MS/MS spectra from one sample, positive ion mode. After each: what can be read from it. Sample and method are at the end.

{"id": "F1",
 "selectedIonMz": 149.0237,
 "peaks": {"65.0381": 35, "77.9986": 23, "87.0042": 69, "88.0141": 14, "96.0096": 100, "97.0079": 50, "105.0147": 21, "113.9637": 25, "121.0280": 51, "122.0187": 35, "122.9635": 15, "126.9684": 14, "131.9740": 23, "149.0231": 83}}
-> Not annotated. Retention 0.5 min.

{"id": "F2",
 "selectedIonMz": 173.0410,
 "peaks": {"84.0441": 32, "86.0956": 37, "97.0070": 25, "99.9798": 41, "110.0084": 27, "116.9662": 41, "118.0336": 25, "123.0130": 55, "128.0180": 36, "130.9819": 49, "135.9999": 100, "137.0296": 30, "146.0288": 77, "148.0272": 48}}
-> Unknown. Retention 0.8 min.

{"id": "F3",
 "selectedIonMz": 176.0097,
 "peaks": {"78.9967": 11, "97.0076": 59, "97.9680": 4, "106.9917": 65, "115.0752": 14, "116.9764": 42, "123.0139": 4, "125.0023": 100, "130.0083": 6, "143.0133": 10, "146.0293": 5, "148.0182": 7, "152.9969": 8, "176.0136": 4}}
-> Formula candidates: C5H7NO4P+ (45% of fragment height). Retention 1.4 min.

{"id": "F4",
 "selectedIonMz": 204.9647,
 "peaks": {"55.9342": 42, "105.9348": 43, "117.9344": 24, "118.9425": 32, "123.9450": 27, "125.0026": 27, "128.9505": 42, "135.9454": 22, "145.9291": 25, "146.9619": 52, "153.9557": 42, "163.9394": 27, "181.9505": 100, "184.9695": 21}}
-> Reads as inorganic or metal-containing ion. Retention 1.5 min.

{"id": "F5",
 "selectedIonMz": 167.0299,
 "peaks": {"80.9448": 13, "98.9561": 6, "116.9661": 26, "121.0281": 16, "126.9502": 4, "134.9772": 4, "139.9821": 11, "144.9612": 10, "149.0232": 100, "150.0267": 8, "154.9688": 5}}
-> Reads as inorganic or metal-containing ion. Retention 4.3 min.

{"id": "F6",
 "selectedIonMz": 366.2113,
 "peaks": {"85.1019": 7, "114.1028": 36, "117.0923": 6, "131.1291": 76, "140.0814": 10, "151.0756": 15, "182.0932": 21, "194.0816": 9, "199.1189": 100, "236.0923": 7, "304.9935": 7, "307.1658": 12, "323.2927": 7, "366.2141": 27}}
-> By mass alone: 140.0814 C6H10N3O+, 131.1291 C5H15N4+, 85.1019 C6H13+. Formula candidates: C17H28N5O4+ (74% of fragment height). Retention 4.6 min.

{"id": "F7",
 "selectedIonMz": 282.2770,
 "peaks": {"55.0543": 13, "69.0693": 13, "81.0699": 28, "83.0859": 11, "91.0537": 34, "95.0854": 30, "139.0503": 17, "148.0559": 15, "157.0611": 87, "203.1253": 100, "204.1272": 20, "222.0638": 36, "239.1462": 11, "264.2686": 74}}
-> Tentative composition C18H36NO+. Some main peaks are unassigned, so the spectrum may be mixed. Retention 7.7 min.

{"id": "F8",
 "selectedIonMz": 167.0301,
 "peaks": {"121.0283": [20, "C7H5O2+ loss of CH2O2"], "127.1230": 9, "149.0232": [100, "C8H5O3+ loss of H2O"], "150.0266": 10}}
-> Ion C8H7O4+, likely [M+H]+ of C8H6O4; structure open. Retention 7.9 min.
Structure candidates for C8H6O4 [M+H]+, most likely first: 0.10 Terephthalic acid, O=C(O)c1ccc(C(=O)O)cc1 | 0.05 3-(2-formylfuran-3-yl)prop-2-enoic acid, O=Cc1occc1C=CC(=O)O | 0.85 something else

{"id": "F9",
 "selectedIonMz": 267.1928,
 "peaks": {"57.0692": [31, "C4H9+"], "81.0692": [100, "C6H9+"], "93.0700": [32, "C7H9+"], "95.0868": 47, "98.9844": 27, "99.0796": [26, "C6H11O+"], "109.0655": [22, "C7H9O+"], "119.0851": [33, "C9H11+"], "121.1015": [49, "C9H13+"], "123.1164": [25, "C9H15+"], "133.1009": [53, "C10H13+"], "135.1168": [27, "C10H15+"], "147.1156": 22, "157.1012": 24}}
-> Tentative composition C16H27O3+. Retention 8.7 min.

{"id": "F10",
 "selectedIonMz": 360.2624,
 "peaks": {"57.0702": [9, "C4H9+"], "60.0556": 35, "83.0489": [11, "C5H7O+"], "95.0861": [11, "C7H11+"], "105.0696": [29, "C8H9+"], "109.1012": [14, "C8H13+"], "119.0846": [9, "C9H11+"], "137.0956": [8, "C9H13O+"], "142.0978": [100, "C6H12N3O+"], "175.1476": [9, "C13H19+"], "177.1617": 8, "201.1630": [10, "C15H21+"], "278.2223": [18, "C16H28N3O+ loss of C5H6O"], "358.2637": 8}}
-> Tentative composition C21H34N3O2+. Retention 8.9 min.
Structure candidates for C21H33N3O2 [M+H]+, most likely first: 0.39 CC(C)=CCCC(C)=CCCC(C)=CC(=O)NC(=N)NC(=O)C=C(C)C | 0.14 dotofide, C=C1CCCC(C)(C)C1CCC(C)=CC(=O)NC(=N)NC(=O)C=C(C)C | 0.47 something else

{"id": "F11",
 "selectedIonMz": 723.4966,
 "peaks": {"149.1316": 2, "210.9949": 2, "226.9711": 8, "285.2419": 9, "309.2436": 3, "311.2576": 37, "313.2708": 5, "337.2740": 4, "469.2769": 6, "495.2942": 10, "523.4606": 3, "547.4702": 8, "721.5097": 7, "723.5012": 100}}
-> Neutral losses: C6H8O6 to 547.4702. By mass alone: 149.1316 C11H17+. Retention 11.1 min.

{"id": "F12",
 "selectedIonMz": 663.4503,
 "peaks": {"57.0696": 3, "89.0595": 7, "133.0854": 9, "177.1118": 5, "283.1735": 5, "439.2022": [8, "C26H32O4P+"], "495.2654": [84, "C30H40O4P+"], "497.2684": 4, "551.3278": [100, "C34H48O4P+"], "607.3915": [47, "C38H56O4P+ loss of C4H8"]}}
-> [M+H]+ of C42H63O4P, probably Tris(2,4-di-tert-butylphenyl)phosphate, CC(C)(C)c1ccc(OP(=O)(Oc2ccc(C(C)(C)C)cc2C(C)(C)C)Oc2ccc(C(C)(C)C)cc2C(C)(C)C)c(C(C)(C)C)c1. Class: Organic phosphoric acids and derivatives. Retention 11.9 min.
Structure candidates for C42H63O4P [M+H]+, most likely first: 0.78 Tris(2,4-di-tert-butylphenyl)phosphate, CC(C)(C)c1ccc(OP(=O)(Oc2ccc(C(C)(C)C)cc2C(C)(C)C)Oc2ccc(C(C)(C)C)cc2C(C)(C)C)c(C(C)(C)C)c1 | 0.04 tris(3,5-ditert-butylphenyl) phosphate, CC(C)(C)c1cc(OP(=O)(Oc2cc(C(C)(C)C)cc(C(C)(C)C)c2)Oc2cc(C(C)(C)C)cc(C(C)(C)C)c2)cc(C(C)(C)C)c1 | 0.18 something else

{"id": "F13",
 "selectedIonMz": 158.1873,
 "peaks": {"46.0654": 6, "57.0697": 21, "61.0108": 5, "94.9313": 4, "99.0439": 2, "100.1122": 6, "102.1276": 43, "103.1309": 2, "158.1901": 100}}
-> No confident match or formula. Retention 13.9 min.

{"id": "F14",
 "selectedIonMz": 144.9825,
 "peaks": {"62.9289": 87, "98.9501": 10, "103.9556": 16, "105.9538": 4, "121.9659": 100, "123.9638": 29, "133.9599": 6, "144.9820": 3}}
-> Reads as inorganic or metal-containing ion. Retention 15.1 min.

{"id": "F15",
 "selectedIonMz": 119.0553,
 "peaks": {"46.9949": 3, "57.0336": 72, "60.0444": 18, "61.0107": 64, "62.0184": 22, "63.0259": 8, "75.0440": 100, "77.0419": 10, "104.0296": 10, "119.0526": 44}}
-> Unassigned. Retention 15.1 min.

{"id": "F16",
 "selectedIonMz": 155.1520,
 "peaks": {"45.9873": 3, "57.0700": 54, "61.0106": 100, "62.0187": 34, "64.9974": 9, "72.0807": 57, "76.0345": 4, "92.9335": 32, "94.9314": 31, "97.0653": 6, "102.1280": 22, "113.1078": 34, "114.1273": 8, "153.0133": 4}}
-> By mass alone: 114.1273 C7H16N+, 102.1280 C6H16N+. Retention 15.3 min.

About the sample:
Organism: Taonia atomaria
Instrument: LCMS-qTOF
Preparation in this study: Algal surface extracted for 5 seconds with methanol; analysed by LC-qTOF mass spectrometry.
Material: algal surface extract
Extract: methanol, 5 s surface rinse
Title: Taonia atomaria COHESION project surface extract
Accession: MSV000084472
